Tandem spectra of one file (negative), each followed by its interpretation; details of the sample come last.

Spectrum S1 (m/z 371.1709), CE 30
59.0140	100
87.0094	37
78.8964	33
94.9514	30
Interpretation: Ion formula probably C18H27O8-. Estimated probability 0.90. The spectrum may be mixed. RT = 18.5 min

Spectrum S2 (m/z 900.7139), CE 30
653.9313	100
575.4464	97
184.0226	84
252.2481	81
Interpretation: Ion formula probably C51H98NO11-. A better scan would help confirm this. Some main peaks are unassigned, so the spectrum may be mixed. RT = 18.5 min

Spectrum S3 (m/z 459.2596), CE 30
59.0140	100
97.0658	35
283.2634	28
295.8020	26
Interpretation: Ion formula probably C23H39O9-. A better scan would help confirm this. Estimated probability 0.73. The spectrum may be mixed. RT = 18.5 min

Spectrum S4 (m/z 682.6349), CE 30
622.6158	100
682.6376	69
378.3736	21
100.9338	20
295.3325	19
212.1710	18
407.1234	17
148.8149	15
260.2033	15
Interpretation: Mass differences fit C2H4O2 to 622.6158. Tentatively the lipid Cer 41:0;O2 (C41H83NO3, [M+HCOO]-). A better scan would help confirm this. Estimated probability 0.64. RT = 18.5 min

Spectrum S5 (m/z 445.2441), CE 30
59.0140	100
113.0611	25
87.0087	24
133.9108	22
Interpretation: Ion formula probably C22H37O9-. Estimated probability 0.75. The spectrum may be mixed. RT = 18.5 min

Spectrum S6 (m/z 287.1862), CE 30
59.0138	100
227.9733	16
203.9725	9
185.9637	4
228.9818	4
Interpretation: Ion formula probably C15H27O5-. Another ion of the same compound would help confirm this. Estimated probability 0.82. The spectrum may be mixed. RT = 18.5 min

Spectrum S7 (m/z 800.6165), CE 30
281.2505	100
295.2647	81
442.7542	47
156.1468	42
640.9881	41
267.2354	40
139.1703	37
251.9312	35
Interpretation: Ion formula probably C45H87NO8P-. RT = 18.5 min

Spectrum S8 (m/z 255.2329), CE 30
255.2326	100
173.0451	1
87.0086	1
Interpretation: Ion formula probably C16H31O2-. A better scan would help confirm this. RT = 18.5 min

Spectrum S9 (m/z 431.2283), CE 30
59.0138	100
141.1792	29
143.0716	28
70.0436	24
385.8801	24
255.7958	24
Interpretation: Ion formula probably C21H35O9-. A better scan would help confirm this. Estimated probability 0.85. RT = 18.5 min

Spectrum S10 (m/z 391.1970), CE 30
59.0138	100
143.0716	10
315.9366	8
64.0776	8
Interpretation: Ion formula probably C18H31O9-. Estimated probability 0.85. The spectrum may be mixed. RT = 18.5 min

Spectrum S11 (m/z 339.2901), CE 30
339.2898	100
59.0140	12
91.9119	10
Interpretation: Ion formula probably C21H39O3-. A better scan would help confirm this. Estimated probability 0.71. The spectrum may be mixed. RT = 18.5 min

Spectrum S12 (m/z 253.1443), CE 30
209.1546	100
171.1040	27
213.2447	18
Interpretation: Mass differences fit CO2 to 209.1546. C14H21O4-; most likely C14H22O4 as [M-H]-. No structure assigned. Estimated probability 0.75. The spectrum may be mixed. RT = 18.5 min.
Ranked candidates for C14H22O4 [M-H]-: 26% C=C1C(=O)OC(CCCCCCCC)C1C(=O)O; 5% 4-methyl-2-octyl-5-oxo-2H-furan-3-carboxylic acid, CCCCCCCCC1OC(=O)C(C)=C1C(=O)O; 69% something else

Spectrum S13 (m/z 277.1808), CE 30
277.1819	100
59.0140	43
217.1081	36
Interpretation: Ion formula probably C17H25O3-. A better scan would help confirm this. Estimated probability 0.90. The spectrum may be mixed. RT = 18.5 min

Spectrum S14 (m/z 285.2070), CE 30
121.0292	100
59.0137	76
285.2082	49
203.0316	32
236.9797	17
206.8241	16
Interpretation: Composition C16H29O4-; not identified further. A better scan would help confirm this. Estimated probability 0.95. The spectrum may be mixed. RT = 18.5 min

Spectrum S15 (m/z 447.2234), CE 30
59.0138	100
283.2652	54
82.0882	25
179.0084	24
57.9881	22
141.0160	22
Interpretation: Ion formula probably C21H35O10-. A better scan would help confirm this. Estimated probability 0.88. The spectrum may be mixed. RT = 18.5 min

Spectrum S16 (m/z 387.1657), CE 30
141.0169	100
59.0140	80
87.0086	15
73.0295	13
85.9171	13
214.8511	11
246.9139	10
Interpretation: Ion formula probably C18H27O9-. A better scan would help confirm this. The spectrum may be mixed. RT = 18.5 min

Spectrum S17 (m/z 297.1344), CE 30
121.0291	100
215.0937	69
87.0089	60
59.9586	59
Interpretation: Ion formula probably C15H21O6-. A better scan would help confirm this. Estimated probability 0.88. The spectrum may be mixed. RT = 18.5 min

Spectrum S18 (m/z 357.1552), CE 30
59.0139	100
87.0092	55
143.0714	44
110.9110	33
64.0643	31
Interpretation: Ion formula probably C17H25O8-. Estimated probability 0.83. The spectrum may be mixed. RT = 18.5 min

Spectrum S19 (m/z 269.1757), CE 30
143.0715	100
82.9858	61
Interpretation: Composition C15H25O4-; not identified further. A better scan would help confirm this. Estimated probability 0.96. The spectrum may be mixed. RT = 18.5 min

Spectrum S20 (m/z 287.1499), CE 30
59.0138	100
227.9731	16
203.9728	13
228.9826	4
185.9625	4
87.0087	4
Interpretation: Ion formula probably C14H23O6-. Estimated probability 0.57. The spectrum may be mixed. RT = 18.5 min

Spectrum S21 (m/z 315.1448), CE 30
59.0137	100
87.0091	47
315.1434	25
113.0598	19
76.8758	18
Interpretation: Ion formula probably C15H23O7-. Estimated probability 0.84. The spectrum may be mixed. RT = 18.5 min

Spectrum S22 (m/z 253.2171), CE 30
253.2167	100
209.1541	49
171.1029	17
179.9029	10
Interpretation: C16H29O2-; most likely C16H30O2 as [M-H]-. No structure assigned. Estimated probability 0.75. The spectrum may be mixed. RT = 18.5 min

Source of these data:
Organism: Caenorhabditis elegans
MS platform: Thermo Orbitrap ID-X Tribrid
Method: negative mode lipidomics, C18
Medium: NGM plates with OP50, 51 mM NaCl
Genotype: osm-8(dr170) mutant
Material: whole worms (day 1 adults)
Time: day 1 adult
Run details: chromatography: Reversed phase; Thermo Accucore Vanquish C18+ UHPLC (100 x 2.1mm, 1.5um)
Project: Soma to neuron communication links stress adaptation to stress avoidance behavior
